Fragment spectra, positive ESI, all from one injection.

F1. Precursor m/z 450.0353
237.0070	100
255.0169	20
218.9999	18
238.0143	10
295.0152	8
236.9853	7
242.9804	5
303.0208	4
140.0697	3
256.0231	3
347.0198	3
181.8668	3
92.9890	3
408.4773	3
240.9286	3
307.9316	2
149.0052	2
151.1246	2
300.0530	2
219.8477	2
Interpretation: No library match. Formula candidates: C12H18N3NaO10PS+, score 0.64. If right, neutral C12H18N3O10PS, [M+Na]+. RT 1.2 min.

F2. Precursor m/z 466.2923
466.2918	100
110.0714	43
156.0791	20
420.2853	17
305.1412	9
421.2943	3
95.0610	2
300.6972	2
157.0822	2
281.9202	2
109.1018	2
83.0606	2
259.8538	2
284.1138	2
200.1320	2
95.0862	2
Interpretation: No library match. Formula candidates: C24H40N3O6+, score 0.56. If right, neutral C24H39N3O6, [M+H]+. If C24H40N3O6+: peaks explained: 420.2853 C23H38N3O4+, 284.1138 C13H18NO6+, 110.0714 C5H8N3+, 109.1018 C8H13+, 95.0610 C5H7N2+, 83.0606 C4H7N2+. Mass differences fit CH2O2 to 420.2853. RT 3.0 min.

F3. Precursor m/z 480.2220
209.0810	100	C11H13O4+
149.0600	42	C9H9O2+
177.0548	35	C10H9O3+
181.0862	25	C10H13O3+
266.9825	20
210.0854	15
121.0649	15	C8H9O+
153.0932	13
120.0823	12
93.0345	10	C6H5O+
224.9752	8
106.0425	7
125.0608	7	C7H9O2+
166.0517	4
184.1717	3
178.0601	3
182.0924	3
173.1296	3
85.0291	3
151.0770	3
257.0002	2
281.1180	2
153.0813	2
195.9710	2
196.0624	2
369.1448	2
209.9879	2
272.9958	2
Interpretation: Best ion formula, uncertain: C24H34NO9+. This scan alone may not settle the call. RT 2.4 min.

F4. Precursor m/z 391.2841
149.0235	100	C8H5O3+
347.0627	17
373.0616	15
245.0265	13
325.1017	12
365.0730	12
375.0568	11
150.0269	11
322.0677	9
167.0343	8	C8H7O4+
166.0499	7
194.0453	7
246.0339	6
147.0444	6	C9H7O2+
345.0676	4
374.0659	4
303.0493	4
244.0439	4
200.0322	3
332.0444	3
317.0765	3
359.1968	2
Interpretation: Likely formula C24H38O4 ([M+H]+, ion C24H39O4+). Likely class: Benzene and substituted derivatives. RT 2.6 min.

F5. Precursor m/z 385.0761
177.0548	100	C10H9O3+
145.0286	49	C9H5O2+
178.0586	13
117.0336	9	C8H5O+
166.0521	9
163.0390	6	C9H7O3+
298.0243	6
89.0395	4	C7H5+
146.0340	4
257.1799	4
149.0620	3
316.0388	3
215.1422	3
147.0453	3
Interpretation: Best ion formula, uncertain: C16H17O11+. This ion alone may not settle the call. RT 2.1 min.

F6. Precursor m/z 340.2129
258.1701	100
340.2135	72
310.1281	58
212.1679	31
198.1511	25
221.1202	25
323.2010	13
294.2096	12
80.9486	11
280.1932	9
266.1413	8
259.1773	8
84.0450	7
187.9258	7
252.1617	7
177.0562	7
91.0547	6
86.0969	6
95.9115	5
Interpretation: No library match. No confident formula. By mass alone: 91.0547 C7H7+, 86.0969 C5H12N+, 84.0450 C4H6NO+. RT 2.8 min.

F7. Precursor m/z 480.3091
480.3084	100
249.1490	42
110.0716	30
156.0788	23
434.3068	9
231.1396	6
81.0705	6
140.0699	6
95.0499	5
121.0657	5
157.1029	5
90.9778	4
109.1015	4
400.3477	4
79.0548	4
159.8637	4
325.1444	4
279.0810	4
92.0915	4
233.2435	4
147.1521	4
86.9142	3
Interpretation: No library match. No confident formula. By mass alone: 121.0657 C8H9O+, 109.1015 C8H13+, 95.0499 C6H7O+, 81.0705 C6H9+, 79.0548 C6H7+. RT 3.4 min.

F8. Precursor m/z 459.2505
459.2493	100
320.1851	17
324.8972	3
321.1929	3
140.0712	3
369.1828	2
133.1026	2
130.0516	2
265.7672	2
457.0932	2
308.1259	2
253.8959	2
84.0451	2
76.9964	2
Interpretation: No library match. No confident formula. By mass alone: 140.0712 C7H10NO2+, 84.0451 C4H6NO+. RT 3.3 min.

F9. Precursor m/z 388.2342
200.0917	100	C9H14NO4+
370.2230	87	C19H32NO6+ (H2O lost)
130.0500	80
388.2341	52	C19H34NO7+ precursor
371.2271	24
170.0815	21	C8H12NO3+
338.1947	19	C18H28NO5+ (CH6O2 lost)
312.1854	15
84.0453	13
201.0977	13
310.2059	12
163.0405	6
152.0587	4
102.0555	4
81.0706	4
308.1863	4
85.0652	3
93.0711	3
224.1655	3
313.1862	3
95.0861	3
124.0768	3
306.1716	3
89.0606	3
140.0714	3
156.0679	3
339.2062	2
202.1094	2
Interpretation: Best ion formula, uncertain: C19H34NO7+. The call may need more than this one scan. RT 3.2 min.

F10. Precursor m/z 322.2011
322.2008	100	C18H28NO4+ precursor
290.1749	31	C17H24NO3+ (CH4O lost)
232.9318	7
291.1794	5
250.9406	4
166.0883	3
123.1180	3
193.0858	3	C11H13O3+
132.0811	2	C9H10N+
84.0816	2	C5H10N+
102.0924	2	C5H12NO+
Interpretation: Best ion formula, uncertain: C18H28NO4+. RT 3.0 min.
Candidates for C18H27NO4 [M+H]+, with the chance of each: 46% CCCC(=C1C(=O)CC(C)(C)C(C(=O)OC)C1=O)N1CCCC1; 54% none of these

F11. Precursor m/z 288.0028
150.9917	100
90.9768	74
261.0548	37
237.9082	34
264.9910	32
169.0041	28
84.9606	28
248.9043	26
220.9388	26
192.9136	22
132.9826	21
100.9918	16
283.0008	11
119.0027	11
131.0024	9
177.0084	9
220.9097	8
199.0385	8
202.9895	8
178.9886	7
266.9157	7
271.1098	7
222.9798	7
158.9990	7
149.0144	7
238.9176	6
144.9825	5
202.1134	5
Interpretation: Reads as calcium adduct ion (CaC9H9N2O5Na+). This scan alone may not settle the call. RT 1.2 min.

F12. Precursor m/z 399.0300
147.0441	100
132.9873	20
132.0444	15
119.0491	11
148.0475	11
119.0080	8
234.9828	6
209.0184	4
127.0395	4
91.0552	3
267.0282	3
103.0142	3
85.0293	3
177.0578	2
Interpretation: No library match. Formula candidates: C14H11N2O12+, score 0.18. RT 1.9 min.

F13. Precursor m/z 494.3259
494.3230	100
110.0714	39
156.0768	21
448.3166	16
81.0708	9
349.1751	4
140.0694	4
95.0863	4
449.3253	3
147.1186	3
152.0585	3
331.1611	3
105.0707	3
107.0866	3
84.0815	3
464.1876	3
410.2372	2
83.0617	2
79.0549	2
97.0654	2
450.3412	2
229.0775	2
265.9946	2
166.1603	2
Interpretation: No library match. No confident formula. By mass alone: 156.0768 C6H10N3O2+, 105.0707 C8H9+, 97.0654 C6H9O+, 95.0863 C7H11+, 84.0815 C5H10N+, 81.0708 C6H9+, 79.0549 C6H7+. RT 3.7 min.

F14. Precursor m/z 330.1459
166.0500	100	C8H8NO3+
105.0700	20	C8H9+
167.0536	10
312.1788	10
148.0760	8	C9H10NO+
313.1180	8	C17H17N2O4+ (NH3 lost)
173.0987	5
138.0567	4
163.1139	4
207.1276	3
107.0501	3
311.2086	3
145.1028	3
191.1087	3
124.0875	3
Interpretation: Best ion formula, uncertain: C17H20N3O4+. RT 3.3 min.

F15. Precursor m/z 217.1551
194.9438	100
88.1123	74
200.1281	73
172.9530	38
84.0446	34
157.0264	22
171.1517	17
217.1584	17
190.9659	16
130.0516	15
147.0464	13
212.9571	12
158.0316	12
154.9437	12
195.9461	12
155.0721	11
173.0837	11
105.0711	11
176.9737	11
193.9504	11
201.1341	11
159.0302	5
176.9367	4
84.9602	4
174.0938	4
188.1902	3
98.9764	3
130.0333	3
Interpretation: Likely formula C10H20N2O3 ([M+H]+, ion C10H21N2O3+). Some main peaks are unassigned, so the spectrum may be mixed. RT 1.5 min.

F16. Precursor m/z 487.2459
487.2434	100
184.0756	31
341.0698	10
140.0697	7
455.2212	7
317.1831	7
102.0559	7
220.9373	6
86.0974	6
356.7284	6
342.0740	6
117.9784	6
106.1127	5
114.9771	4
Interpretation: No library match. No confident formula. Mass differences fit CH4O to 455.2212. By mass alone: 102.0559 C4H8NO2+, 86.0974 C5H12N+. RT 3.3 min.

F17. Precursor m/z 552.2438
286.1433	100	C17H20NO3+
354.1763	29	C15H24N5O5+
287.1520	23
336.1637	11
326.1793	9
89.0604	9
304.1572	8
184.0765	7	C12H10NO+
466.2151	7
480.9397	6
532.4954	6
176.0368	5
176.0729	4
Interpretation: Best ion formula, uncertain: C28H34N5O7+. This scan alone may not settle the call. RT 3.3 min.

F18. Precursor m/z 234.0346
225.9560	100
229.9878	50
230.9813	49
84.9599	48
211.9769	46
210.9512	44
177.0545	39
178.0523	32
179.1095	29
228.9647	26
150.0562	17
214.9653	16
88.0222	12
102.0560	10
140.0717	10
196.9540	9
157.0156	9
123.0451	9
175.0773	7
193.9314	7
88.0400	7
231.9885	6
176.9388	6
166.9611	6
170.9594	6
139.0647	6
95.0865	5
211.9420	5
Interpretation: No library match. No confident formula. RT 1.5 min.

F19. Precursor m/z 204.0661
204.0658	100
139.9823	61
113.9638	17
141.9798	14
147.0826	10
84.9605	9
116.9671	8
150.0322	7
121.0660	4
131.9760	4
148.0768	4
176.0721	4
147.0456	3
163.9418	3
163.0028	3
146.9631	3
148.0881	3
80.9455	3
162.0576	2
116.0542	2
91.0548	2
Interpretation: Best ion formula, uncertain: C11H10NO3+. This scan alone may not settle the call. RT 3.4 min.

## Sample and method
Source: Zea mays
Instrument: Q-Exactive
Preparation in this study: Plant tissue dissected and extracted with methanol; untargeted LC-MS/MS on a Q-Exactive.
Material: corn plant tissue
Treatment: untreated control
Extract: methanol
Title: Corn-Bacillus Interaction V
